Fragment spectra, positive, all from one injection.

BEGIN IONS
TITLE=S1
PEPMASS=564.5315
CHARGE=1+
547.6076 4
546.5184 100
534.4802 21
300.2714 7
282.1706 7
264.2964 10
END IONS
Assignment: The ion is C36H70NO3+. A better scan would help confirm this. RT 2813 s.

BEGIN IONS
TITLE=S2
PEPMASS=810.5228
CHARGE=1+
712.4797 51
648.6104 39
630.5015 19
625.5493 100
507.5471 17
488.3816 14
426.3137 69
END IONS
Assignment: A weak lead: PS 36:2, C42H78NO10P, [M+Na]+. RT 2827 s.
Fragment ions: m/z 488.3816 C25H56NNaO4P+; m/z 507.5471 C35H71O+; m/z 625.5493 C40H74NaO3+; m/z 630.5015 C39H69NO3P+

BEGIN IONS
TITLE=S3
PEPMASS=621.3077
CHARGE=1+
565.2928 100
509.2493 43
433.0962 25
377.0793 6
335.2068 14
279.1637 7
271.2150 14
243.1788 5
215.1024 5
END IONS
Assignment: Ion formula probably C33H51O7P2+. A better scan would help confirm this. RT 2771 s.

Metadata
Organism: Mus musculus
MS platform: LTQ Orbitrap Velos
Study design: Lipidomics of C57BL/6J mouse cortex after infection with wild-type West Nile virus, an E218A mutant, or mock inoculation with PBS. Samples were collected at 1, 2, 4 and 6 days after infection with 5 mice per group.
Strain: C57BL/6J
Extract: MPLEx chloroform/methanol, lipid phase
Method: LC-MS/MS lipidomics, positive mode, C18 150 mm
Material: brain cortex
Treatment: mock (PBS)
Time: 1 days
Data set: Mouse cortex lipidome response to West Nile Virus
Tags: omics, lipidomics, WNV
Accession: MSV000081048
